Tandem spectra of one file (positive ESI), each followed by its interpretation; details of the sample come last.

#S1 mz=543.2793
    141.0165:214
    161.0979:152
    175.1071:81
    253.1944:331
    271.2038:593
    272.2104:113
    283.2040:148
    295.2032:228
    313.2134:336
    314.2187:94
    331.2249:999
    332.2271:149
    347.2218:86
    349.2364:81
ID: [M+H]+ of C27H42O11; a weak lead is Cortolone-3-glucuronide, CC12CC(OC3OC(C(=O)O)C(O)C(O)C3O)CCC1CCC1C2C(=O)CC2(C)C1CCC2(O)C(O)CO or something close to it. Likely class: Steroids and steroid derivatives. (p = 0.51). It comes off at 3.8 min.
Peaks: 141.0165: C6H5O4+; 253.1944: C19H25+; 271.2038: C19H27O+; 272.2104: C19H28O+•; 283.2040: C20H27O+; 295.2032: C21H27O+; 313.2134: C21H29O2+; 331.2249: C21H31O3+; 349.2364: C21H33O4+ (C6H10O7 lost)
Chance of each structure for C27H42O11 [M+H]+: CC12CCC(OC3OC(C(=O)O)C(O)C(O)C3O)CC1CCC1C2C(=O)CC2(C)C1CCC2(O)C(O)CO: 0.23; Cortolone-3-glucuronide, CC12CC(OC3OC(C(=O)O)C(O)C(O)C3O)CCC1CCC1C2C(=O)CC2(C)C1CCC2(O)C(O)CO: 0.13; CC12CCC(O)CC1CCC1C2C(O)CC2(C)C1CCC2(O)C(=O)COC1OC(C(=O)O)C(O)C(O)C1O: 0.05; not listed: 0.59

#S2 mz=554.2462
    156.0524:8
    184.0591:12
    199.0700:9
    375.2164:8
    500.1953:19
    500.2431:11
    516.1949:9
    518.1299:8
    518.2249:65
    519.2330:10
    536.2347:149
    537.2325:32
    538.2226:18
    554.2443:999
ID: Neutral losses: H2O to 536.2347, 2 H2O to 518.2249. Tentative formulas, best first: C27H35F3N3O6+ (score 0.11, explains 75%). It comes off at 4.2 min.

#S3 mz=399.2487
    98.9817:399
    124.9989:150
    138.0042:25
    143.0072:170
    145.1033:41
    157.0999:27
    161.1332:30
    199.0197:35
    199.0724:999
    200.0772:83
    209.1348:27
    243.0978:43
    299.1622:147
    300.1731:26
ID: Tentatively Tri(butoxyethyl)phosphate, CCCCOCCOP(=O)(OCCOCCCC)OCCOCCCC (C18H39O7P, [M+H]+). Likely class: Organic phosphoric acids and derivatives. This scan alone may not settle the call. (p = 0.54). It comes off at 4.3 min.
Peaks: 124.9989: C2H6O4P+; 199.0724: C6H16O5P+; 243.0978: C8H20O6P+ (C10H20O lost)
Chance of each structure for C18H39O7P [M+H]+: Tri(butoxyethyl)phosphate, CCCCOCCOP(=O)(OCCOCCCC)OCCOCCCC: 0.58; tris[1-(2-methylpropoxy)ethyl] phosphate, CC(C)COC(C)OP(=O)(OC(C)OCC(C)C)OC(C)OCC(C)C: 0.04; not listed: 0.38

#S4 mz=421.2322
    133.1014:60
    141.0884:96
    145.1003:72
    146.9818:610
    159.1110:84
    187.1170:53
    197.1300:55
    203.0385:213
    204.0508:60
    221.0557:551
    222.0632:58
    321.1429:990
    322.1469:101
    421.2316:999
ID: Ion C18H39NaO7P+, likely [M+Na]+ of C18H39O7P; structure open. It comes off at 4.3 min.

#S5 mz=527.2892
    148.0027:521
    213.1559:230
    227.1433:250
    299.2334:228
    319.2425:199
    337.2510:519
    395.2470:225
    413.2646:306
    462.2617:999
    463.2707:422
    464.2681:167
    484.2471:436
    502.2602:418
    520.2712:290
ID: Neutral losses: CH2O2 + H2O to 463.2707, C5H8O4 to 395.2470. It comes off at 4.3 min.

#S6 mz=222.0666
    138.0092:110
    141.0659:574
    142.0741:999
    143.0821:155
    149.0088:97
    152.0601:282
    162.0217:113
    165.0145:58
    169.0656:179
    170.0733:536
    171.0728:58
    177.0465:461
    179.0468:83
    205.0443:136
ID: Tentative composition C12H13ClNO+. This spectrum alone may not be enough to confirm it. Much of the strong signal is not assigned to this ion. It comes off at 4.3 min.

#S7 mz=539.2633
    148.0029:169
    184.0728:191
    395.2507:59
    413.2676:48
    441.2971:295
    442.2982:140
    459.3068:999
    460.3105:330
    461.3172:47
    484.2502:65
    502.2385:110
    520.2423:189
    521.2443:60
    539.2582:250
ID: Tentative composition C26H44NaO8S+. This scan alone may not settle the call. It comes off at 4.8 min.

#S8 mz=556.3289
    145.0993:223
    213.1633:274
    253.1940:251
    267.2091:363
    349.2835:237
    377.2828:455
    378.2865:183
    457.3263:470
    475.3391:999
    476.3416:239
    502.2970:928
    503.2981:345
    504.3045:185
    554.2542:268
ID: [M+H-H2O]+ of C29H51NO8S; a weak lead is CC(CCC(O)C(C)C(=O)NCCS(=O)(=O)O)C1CCC2C3C(O)CC4CC(O)CCC4(C)C3CC(O)C12C or something close to it. Likely class: Steroids and steroid derivatives. This scan alone may not settle the call. (p = 0.63). It comes off at 4.9 min.
Peaks: 145.0993: C11H13+; 213.1633: C16H21+; 253.1940: C19H25+; 267.2091: C20H27+; 457.3263: C29H45O4+ (H5NO3S lost); 475.3391: C29H47O5+ (H3NO2S lost); 502.2970: C29H44NO4S+ (3 H2O lost)

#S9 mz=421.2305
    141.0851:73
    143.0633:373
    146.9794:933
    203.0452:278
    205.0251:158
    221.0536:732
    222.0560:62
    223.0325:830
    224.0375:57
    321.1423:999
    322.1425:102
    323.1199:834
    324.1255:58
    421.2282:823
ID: Tentatively Tri(butoxyethyl)phosphate, CCCCOCCOP(=O)(OCCOCCCC)OCCOCCCC (C18H39O7P, [M+Na]+). Likely class: Organic phosphoric acids and derivatives. (p = 0.56). It comes off at 5.3 min.
Peaks: 221.0536: C6H15NaO5P+; 223.0325: C5H13NaO6P+ (C13H26O lost); 321.1423: C12H27NaO6P+ (C6H12O lost); 323.1199: C11H25NaO7P+ (C7H14 lost); 421.2282: precursor
Chance of each structure for C18H39O7P [M+Na]+: Tri(butoxyethyl)phosphate, CCCCOCCOP(=O)(OCCOCCCC)OCCOCCCC: 0.64; not listed: 0.36

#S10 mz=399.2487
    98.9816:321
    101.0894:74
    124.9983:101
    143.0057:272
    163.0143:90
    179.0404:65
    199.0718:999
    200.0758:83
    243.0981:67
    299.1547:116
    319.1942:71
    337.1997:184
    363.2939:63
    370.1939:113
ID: Tentatively Tri(butoxyethyl)phosphate, CCCCOCCOP(=O)(OCCOCCCC)OCCOCCCC (C18H39O7P, [M+H]+). Likely class: Organic phosphoric acids and derivatives. (p = 0.56). It comes off at 5.3 min.
Peaks: 124.9983: C2H6O4P+; 163.0143: C5H8O4P+; 199.0718: C6H16O5P+; 243.0981: C8H20O6P+ (C10H20O lost)
Chance of each structure for C18H39O7P [M+H]+: Tri(butoxyethyl)phosphate, CCCCOCCOP(=O)(OCCOCCCC)OCCOCCCC: 0.65; tris[1-(2-methylpropoxy)ethyl] phosphate, CC(C)COC(C)OP(=O)(OC(C)OCC(C)C)OC(C)OCC(C)C: 0.14; not listed: 0.21

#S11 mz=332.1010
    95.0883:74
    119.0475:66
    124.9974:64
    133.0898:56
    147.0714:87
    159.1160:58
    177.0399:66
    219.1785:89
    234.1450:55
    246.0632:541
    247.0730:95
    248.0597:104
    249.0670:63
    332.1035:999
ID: No confident match or formula. It comes off at 5.6 min.

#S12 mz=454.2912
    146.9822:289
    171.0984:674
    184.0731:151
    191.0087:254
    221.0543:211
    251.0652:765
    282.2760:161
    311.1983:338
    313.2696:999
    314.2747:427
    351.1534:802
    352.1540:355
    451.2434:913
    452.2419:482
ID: Tentative composition C21H45NO7P+. Much of the strong signal is not assigned to this ion. It comes off at 5.8 min.

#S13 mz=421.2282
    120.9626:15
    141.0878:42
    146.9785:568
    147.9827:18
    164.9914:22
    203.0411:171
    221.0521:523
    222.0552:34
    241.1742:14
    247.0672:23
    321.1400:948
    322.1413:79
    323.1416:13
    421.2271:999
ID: Tentative composition C18H39NaO7P+. This scan alone may not settle the call. It comes off at 6.2 min.

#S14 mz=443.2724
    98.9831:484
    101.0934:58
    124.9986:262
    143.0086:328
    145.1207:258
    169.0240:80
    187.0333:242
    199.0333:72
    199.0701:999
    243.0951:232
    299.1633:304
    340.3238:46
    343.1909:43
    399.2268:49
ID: Tentative composition C20H44O8P+. This ion alone may not settle the call. It comes off at 6.2 min.

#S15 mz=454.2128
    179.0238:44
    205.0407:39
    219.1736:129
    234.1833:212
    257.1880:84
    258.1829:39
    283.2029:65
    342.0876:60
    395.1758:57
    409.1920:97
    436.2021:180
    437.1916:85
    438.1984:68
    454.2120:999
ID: Neutral losses: H2O to 436.2021, CH3NO to 409.1920. Tentative formulas, best first: C25H32N3O3S+ (score 0.18, explains 81%). It comes off at 6.6 min.

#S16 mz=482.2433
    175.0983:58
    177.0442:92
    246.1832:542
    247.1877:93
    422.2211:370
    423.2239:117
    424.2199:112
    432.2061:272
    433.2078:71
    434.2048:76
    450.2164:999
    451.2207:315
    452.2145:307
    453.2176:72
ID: Neutral losses: CH4O to 450.2164, C2H4O2 to 422.2211. It comes off at 7.2 min.

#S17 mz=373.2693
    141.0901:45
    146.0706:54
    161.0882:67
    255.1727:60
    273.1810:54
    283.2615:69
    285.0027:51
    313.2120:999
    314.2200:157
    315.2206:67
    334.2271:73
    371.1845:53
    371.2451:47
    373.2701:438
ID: [M+Na]+ of C22H38O3; a weak lead is 3,4-Dimethyl-5-pentyl-2-furanundecanoic acid, CCCCCc1oc(CCCCCCCCCCC(=O)O)c(C)c1C or something close to it. This ion alone may not settle the call. (p = 0.56). It comes off at 7.7 min.
Peaks: 141.0901: C8H13O2+; 273.1810: C16H26NaO2+ (C6H12O lost); 283.2615: C18H35O2+ (C4H3NaO lost); 313.2120: C19H30NaO2+ (C3H8O lost); 314.2200: C19H31NaO2+•; 373.2701: precursor

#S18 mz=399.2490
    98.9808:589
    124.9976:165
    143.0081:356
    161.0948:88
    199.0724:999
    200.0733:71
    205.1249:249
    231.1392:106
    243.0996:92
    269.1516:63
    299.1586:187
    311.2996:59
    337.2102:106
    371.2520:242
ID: Tentatively Tri(butoxyethyl)phosphate, CCCCOCCOP(=O)(OCCOCCCC)OCCOCCCC (C18H39O7P, [M+H]+). Likely class: Organic phosphoric acids and derivatives. (p = 0.56). It comes off at 7.7 min.
Peaks: 161.0948: C11H13O+; 199.0724: C6H16O5P+; 299.1586: C12H28O6P+ (C6H12O lost); 337.2102: C16H34O5P+ (C2H6O2 lost); 371.2520: C17H40O6P+ (CO lost)
Chance of each structure for C18H39O7P [M+H]+: Tri(butoxyethyl)phosphate, CCCCOCCOP(=O)(OCCOCCCC)OCCOCCCC: 0.60; tris[1-(2-methylpropoxy)ethyl] phosphate, CC(C)COC(C)OP(=O)(OC(C)OCC(C)C)OC(C)OCC(C)C: 0.11; tris(pentan-3-yloxymethyl) phosphate, CCC(CC)OCOP(=O)(OCOC(CC)CC)OCOC(CC)CC: 0.06; not listed: 0.23

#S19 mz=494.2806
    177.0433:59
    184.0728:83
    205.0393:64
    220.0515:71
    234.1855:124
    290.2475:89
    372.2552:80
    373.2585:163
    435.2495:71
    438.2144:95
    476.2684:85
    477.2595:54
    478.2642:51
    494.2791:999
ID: Neutral losses: H2O to 476.2684. It comes off at 8.1 min.

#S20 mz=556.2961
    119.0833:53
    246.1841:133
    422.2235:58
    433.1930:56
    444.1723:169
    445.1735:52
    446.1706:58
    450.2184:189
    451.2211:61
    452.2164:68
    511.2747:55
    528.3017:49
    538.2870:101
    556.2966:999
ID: Neutral losses: CO to 528.3017, CH3NO to 511.2747. Tentative formulas, best first: C26H48NNaO8P+ (score 0.16, explains 74%). It comes off at 8.3 min.

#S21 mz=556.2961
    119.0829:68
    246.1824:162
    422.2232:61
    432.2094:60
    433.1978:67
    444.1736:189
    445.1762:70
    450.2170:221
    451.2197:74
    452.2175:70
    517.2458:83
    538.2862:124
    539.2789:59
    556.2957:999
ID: Unassigned. It comes off at 8.3 min.

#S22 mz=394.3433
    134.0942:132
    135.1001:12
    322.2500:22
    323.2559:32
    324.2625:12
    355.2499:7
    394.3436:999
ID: Ion formula C28H44N+; adduct and structure open. This scan alone may not settle the call. It comes off at 8.8 min.

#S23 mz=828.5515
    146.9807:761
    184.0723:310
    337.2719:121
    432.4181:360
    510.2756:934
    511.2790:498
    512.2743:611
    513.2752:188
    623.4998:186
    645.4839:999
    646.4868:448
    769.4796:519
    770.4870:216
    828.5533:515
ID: Probably PC 40:9, C48H78NO8P, as [M+H]+. This scan alone may not settle the call. (p = 0.70). It comes off at 9.1 min.
Peaks: 184.0723: C5H15NO4P+; 337.2719: C21H37O3+; 432.4181: C29H54NO+; 510.2756: C30H41NO4P+; 511.2790: C27H44O7P+; 512.2743: C26H43NO7P+; 828.5533: precursor

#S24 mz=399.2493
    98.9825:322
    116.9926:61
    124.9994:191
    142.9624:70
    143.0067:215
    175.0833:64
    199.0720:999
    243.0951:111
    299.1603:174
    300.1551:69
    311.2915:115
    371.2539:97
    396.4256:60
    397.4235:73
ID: Tentatively Tri(butoxyethyl)phosphate, CCCCOCCOP(=O)(OCCOCCCC)OCCOCCCC (C18H39O7P, [M+H]+). Likely class: Organic phosphoric acids and derivatives. This scan alone may not settle the call. (p = 0.52). It comes off at 9.2 min.
Peaks: 124.9994: C2H6O4P+; 199.0720: C6H16O5P+; 299.1603: C12H28O6P+ (C6H12O lost); 371.2539: C17H40O6P+ (CO lost)
Chance of each structure for C18H39O7P [M+H]+: Tri(butoxyethyl)phosphate, CCCCOCCOP(=O)(OCCOCCCC)OCCOCCCC: 0.59; tris[1-(2-methylpropoxy)ethyl] phosphate, CC(C)COC(C)OP(=O)(OC(C)OCC(C)C)OC(C)OCC(C)C: 0.09; not listed: 0.32

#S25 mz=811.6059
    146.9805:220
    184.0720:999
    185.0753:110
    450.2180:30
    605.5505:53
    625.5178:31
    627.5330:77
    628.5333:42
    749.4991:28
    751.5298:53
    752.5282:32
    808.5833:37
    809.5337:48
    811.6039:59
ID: Probably PC 38:4, C46H84NO8P, as [M+H]+. The selected precursor is its M+1 isotope peak. (p = 0.72). It comes off at 9.3 min.

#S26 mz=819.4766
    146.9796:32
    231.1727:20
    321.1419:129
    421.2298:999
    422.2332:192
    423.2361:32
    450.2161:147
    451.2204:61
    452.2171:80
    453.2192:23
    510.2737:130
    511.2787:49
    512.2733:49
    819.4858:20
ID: Tentative composition C36H78NaO14P2+. This scan alone may not settle the call. (p = 0.59). It comes off at 9.3 min.
Peaks: 321.1419: C12H27NaO6P+

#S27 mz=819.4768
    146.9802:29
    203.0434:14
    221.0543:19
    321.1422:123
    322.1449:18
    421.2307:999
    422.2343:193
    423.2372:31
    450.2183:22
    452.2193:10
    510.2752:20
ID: Ion formula C36H78NaO14P2+; adduct and structure open. This scan alone may not settle the call. (p = 0.92). It comes off at 9.4 min.

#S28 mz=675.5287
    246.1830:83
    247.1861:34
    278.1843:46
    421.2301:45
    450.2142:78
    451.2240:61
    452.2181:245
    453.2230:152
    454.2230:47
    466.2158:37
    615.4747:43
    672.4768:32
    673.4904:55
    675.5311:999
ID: Likely inorganic or metal-containing ion. This scan alone may not settle the call. (p = 0.78). It comes off at 9.5 min.

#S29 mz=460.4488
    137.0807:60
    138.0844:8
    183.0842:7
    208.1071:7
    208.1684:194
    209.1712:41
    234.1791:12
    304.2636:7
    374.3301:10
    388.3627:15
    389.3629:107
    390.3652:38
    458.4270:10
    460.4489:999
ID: Tentative composition C31H58NO+. (p = 0.65). It comes off at 9.7 min.
Peaks: 208.1684: C13H22NO+; 389.3629: C26H47NO+•; 460.4489: precursor

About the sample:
Source given for the study: animalia
Mass spectrometer: maXis
Preparation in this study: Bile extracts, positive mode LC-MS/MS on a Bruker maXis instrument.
Method: positive mode LC-MS/MS, maXis
Material: bile
Project: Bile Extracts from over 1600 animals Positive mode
